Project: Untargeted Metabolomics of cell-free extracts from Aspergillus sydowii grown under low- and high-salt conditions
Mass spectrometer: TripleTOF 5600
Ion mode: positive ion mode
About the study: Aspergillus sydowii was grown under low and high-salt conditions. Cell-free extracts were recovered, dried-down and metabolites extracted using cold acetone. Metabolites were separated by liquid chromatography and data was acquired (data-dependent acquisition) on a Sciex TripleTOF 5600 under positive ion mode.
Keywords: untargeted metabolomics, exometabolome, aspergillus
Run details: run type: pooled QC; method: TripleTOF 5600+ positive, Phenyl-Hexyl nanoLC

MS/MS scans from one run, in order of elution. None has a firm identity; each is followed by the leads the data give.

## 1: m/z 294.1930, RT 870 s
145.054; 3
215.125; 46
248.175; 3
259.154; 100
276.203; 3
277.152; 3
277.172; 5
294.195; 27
Ion C13H28NO6+, likely [M+NH4]+ of C13H24O6; structure open. A better scan would help confirm this. (p = 0.90).
Structure candidates for C13H24O6 [M+NH4]+, most likely first: bis(2-hydroxyethyl) nonanedioate, O=C(CCCCCCCC(=O)OCCO)OCCO: 0.35; 9-[2-(2-hydroxyethoxy)ethoxy]-9-oxononanoic acid, O=C(O)CCCCCCCC(=O)OCCOCCO: 0.15; bis(2-hydroxyethyl) 2,2-di(propan-2-yl)propanedioate, CC(C)C(C(=O)OCCO)(C(=O)OCCO)C(C)C: 0.06; something else: 0.44
Fragment ions: 259.154 C13H23O5+; 294.195 C13H28NO6+ (precursor)

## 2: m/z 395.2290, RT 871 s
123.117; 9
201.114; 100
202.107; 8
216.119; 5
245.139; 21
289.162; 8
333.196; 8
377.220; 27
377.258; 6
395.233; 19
Losses from the precursor: H2O to 377.220. Ranked ion formulas (unconfirmed): C19H31N4O5+ 0.22.

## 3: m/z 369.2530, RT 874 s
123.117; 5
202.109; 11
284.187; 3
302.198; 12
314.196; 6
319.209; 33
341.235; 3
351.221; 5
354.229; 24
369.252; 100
Ranked ion formulas (unconfirmed): C23H33N2O2+ 0.32.

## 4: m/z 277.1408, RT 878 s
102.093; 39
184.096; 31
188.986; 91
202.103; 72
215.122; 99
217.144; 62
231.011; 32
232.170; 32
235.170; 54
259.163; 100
No annotation.

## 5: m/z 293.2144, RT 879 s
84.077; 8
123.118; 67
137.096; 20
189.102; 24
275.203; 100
Losses from the precursor: H2O to 275.203. Fragments with one fitting formula: 123.118 C9H15+. Ranked ion formulas (unconfirmed): C15H33O3S+ 0.10.

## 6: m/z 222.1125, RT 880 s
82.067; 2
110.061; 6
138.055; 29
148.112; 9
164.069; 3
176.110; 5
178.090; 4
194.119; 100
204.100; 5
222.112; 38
Ion C12H16NO3+, likely [M+H]+ of C12H15NO3; structure open. (p = 0.77).
Structure candidates for C12H15NO3 [M+H]+, most likely first: CCC(C)C1C(=O)OCc2ccc(C=O)n21: 0.42; Cc1ccc(C=O)n1C1C(=O)OC(C)C1C (in silico): 0.03; something else: 0.55
Fragment ions: 110.061 C6H8NO+; 138.055 C7H8NO2+; 148.112 C10H14N+; 194.119 C11H16NO2+; 222.112 C12H16NO3+ (precursor)

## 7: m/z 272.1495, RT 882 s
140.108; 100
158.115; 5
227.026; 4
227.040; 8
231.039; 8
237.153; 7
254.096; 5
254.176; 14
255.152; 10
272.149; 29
Losses from the precursor: C5H8O4 to 140.108. Ranked ion formulas (unconfirmed): C13H22NO5+ 0.18.

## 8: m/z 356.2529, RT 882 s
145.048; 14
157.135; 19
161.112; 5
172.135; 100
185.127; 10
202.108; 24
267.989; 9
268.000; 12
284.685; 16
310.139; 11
Best ion formula, uncertain: C18H34N3O4+. (p = 0.62).
Fragment ions: 157.135 C8H17N2O+; 172.135 C9H18NO2+; 185.127 C9H17N2O2+; 202.108 C9H16NO4+

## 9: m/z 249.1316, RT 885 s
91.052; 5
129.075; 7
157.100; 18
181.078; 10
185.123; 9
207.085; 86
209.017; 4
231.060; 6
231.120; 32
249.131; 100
Losses from the precursor: C3H6 to 207.085. Ranked ion formulas (unconfirmed): C15H21OS+ 0.46.

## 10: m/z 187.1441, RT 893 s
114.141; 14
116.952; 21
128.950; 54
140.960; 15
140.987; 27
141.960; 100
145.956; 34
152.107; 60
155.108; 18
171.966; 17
Losses from the precursor: H2O + NH3 to 152.107.

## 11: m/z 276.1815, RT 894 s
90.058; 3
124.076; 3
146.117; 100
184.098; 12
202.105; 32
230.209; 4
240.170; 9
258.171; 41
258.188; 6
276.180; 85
Ion C13H26NO5+, likely [M+H]+ of C13H25NO5; structure open. Class: Carboxylic acids and derivatives. A better scan would help confirm this. (p = 0.90).
Structure candidates for C13H25NO5 [M+H]+, most likely first: CCCCOC(=O)CCNC(=O)C(O)C(C)(C)CO: 0.21; CC(C)COC(=O)CCNC(=O)C(O)C(C)(C)CO: 0.20; something else: 0.59
Fragment ions: 146.117 C7H16NO2+; 258.171 C13H24NO4+; 276.180 C13H26NO5+ (precursor)

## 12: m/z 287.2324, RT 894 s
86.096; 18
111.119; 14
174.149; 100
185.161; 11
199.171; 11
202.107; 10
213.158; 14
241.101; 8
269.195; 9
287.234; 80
Ion C15H31N2O3+, likely [M+H]+ of C15H30N2O3; structure open. Class: Carboxylic acids and derivatives. A better scan would help confirm this. (p = 0.88).
Fragment ions: 86.096 C5H12N+; 111.119 C8H15+; 174.149 C9H20NO2+; 199.171 C12H23O2+; 213.158 C11H21N2O2+; 287.234 C15H31N2O3+ (precursor)

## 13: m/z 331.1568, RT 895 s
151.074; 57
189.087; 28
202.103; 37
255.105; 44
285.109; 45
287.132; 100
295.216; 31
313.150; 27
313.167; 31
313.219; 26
Best ion formula, uncertain: C19H23O5+. A better scan would help confirm this.

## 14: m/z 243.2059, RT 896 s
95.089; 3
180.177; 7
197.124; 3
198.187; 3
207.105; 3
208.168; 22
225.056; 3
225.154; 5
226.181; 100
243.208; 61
Losses from the precursor: NH3 to 226.181. Ranked ion formulas (unconfirmed): C13H27N2O2+ 0.86. The first would be C13H26N2O2 as [M+H]+. Assuming C13H27N2O2+: assigned ions: 226.181 C13H24NO2+, 180.177 C12H22N+.

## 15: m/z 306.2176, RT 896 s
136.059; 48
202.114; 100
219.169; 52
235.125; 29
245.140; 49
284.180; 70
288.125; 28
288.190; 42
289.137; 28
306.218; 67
Not annotated.

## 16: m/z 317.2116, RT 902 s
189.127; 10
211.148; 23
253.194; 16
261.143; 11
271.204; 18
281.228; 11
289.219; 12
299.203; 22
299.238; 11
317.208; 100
Losses from the precursor: H2O to 299.203, CO to 289.219, CH2O2 + H2O to 253.194. Ranked ion formulas (unconfirmed): C20H29O3+ 0.91. Assuming C20H29O3+: main product ions: 299.203 C20H27O2+, 289.219 C19H29O2+, 271.204 C19H27O+, 253.194 C19H25+, 211.148 C16H19+, 189.127 C13H17O+.

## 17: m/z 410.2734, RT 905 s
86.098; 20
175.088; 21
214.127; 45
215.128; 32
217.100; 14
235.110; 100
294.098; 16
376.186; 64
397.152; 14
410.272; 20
Fragments with one fitting formula: 86.098 C5H12N+.

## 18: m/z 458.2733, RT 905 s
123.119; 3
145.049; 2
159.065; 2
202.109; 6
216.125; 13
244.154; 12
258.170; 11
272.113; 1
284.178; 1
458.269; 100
Ranked ion formulas (unconfirmed): C23H40NO8+ 0.28.

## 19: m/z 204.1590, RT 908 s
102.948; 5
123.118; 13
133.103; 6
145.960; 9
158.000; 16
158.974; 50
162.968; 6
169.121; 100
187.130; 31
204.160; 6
Best ion formula, uncertain: C10H22NO3+. (p = 0.51).
Fragment ions: 123.118 C9H15+; 133.103 C10H13+; 169.121 C10H17O2+; 204.160 C10H22NO3+ (precursor)

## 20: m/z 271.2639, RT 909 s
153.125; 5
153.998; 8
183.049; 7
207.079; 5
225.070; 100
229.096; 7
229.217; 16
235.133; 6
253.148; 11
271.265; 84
Best ion formula, uncertain: C17H35O2+.

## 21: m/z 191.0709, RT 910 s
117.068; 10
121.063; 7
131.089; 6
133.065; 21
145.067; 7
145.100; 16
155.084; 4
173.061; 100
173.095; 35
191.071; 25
Best ion formula, uncertain: C11H11O3+. Another ion of the same compound would help confirm this. (p = 0.72).
Fragment ions: 133.065 C9H9O+; 173.061 C11H9O2+; 191.071 C11H11O3+ (precursor)

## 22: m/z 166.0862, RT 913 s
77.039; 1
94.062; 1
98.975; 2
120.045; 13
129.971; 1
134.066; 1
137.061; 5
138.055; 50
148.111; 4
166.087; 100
Tentatively benzocaine, CCOC(=O)c1ccc(N)cc1 (C9H11NO2, [M+H]+). (p = 0.65).
Structure candidates for C9H11NO2 [M+H]+, most likely first: benzocaine, CCOC(=O)c1ccc(N)cc1: 0.65; Ethyl 3-aminobenzoate, CCOC(=O)c1cccc(N)c1: 0.10; something else: 0.25
Fragment ions: 120.045 C7H6NO+; 137.061 C8H9O2+; 138.055 C7H8NO2+; 166.087 C9H12NO2+ (precursor)

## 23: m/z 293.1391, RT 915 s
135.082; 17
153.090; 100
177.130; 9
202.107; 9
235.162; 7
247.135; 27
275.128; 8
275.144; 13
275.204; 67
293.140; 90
Ion C16H21O5+, likely [M+H]+ of C16H20O5; structure open.

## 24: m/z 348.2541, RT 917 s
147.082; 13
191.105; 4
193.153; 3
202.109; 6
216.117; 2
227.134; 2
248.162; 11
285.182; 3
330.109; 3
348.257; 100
Best ion formula, uncertain: C21H34NO3+.

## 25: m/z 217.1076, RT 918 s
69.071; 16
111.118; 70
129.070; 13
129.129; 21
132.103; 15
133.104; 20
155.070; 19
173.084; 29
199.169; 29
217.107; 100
Best ion formula, uncertain: C10H17O5+. This spectrum alone may not be enough to confirm it.

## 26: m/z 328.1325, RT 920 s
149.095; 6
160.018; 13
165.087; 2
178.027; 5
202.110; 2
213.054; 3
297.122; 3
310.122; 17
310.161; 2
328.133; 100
Losses from the precursor: H2O to 310.122. Ranked ion formulas (unconfirmed): C14H22N3O4S+ 0.26; C17H18N3O4+ 0.11.

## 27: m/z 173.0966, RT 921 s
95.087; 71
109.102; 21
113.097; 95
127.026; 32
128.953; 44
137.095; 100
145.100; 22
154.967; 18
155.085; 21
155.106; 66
Fragments with one fitting formula: 109.102 C8H13+, 95.087 C7H11+.

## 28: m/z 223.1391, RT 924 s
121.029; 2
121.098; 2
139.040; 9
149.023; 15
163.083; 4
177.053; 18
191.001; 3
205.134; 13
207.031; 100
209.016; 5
Reads as siloxane background ion. (p = 0.95)

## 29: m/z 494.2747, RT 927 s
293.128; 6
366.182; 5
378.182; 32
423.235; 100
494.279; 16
Ranked ion formulas (unconfirmed): C26H40NO8+ 0.23.

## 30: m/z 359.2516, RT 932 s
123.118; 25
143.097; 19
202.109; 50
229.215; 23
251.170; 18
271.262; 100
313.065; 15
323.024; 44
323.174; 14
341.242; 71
Losses from the precursor: H2O to 341.242. Ranked ion formulas (unconfirmed): C18H35N2O5+ 0.64. The first would be C18H34N2O5 as [M+H]+. Assuming C18H35N2O5+: assigned ions: 341.242 C18H33N2O4+, 271.262 C17H35O2+, 229.215 C14H29O2+, 202.109 C9H16NO4+, 123.118 C9H15+.

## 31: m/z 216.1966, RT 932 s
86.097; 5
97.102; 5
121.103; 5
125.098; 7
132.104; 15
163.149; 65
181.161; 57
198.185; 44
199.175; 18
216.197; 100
Ion C12H26NO2+, likely [M+H]+ of C12H25NO2; structure open. (p = 0.85).
Structure candidates for C12H25NO2 [M+H]+, most likely first: 12-hydroxydodecanamide, NC(=O)CCCCCCCCCCCO: 0.16; 12-Aminododecanoic acid, NCCCCCCCCCCCC(=O)O: 0.04; something else: 0.80
Fragment ions: 86.097 C5H12N+; 97.102 C7H13+; 121.103 C9H13+; 132.104 C6H14NO2+; 163.149 C12H19+; 198.185 C12H24NO+; 216.197 C12H26NO2+ (precursor)

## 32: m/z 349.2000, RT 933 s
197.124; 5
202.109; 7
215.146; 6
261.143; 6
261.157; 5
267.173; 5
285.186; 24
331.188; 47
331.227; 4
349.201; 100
Best ion formula, uncertain: C20H29O5+.

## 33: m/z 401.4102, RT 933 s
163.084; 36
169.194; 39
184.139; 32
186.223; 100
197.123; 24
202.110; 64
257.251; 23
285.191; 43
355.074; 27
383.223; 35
Not annotated.

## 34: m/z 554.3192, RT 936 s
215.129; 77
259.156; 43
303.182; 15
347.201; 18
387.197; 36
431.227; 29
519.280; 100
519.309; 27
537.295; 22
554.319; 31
Losses from the precursor: NH3 to 537.295, H2O + NH3 to 519.280. Ranked ion formulas (unconfirmed): C29H45N3NaO6+ 0.15.
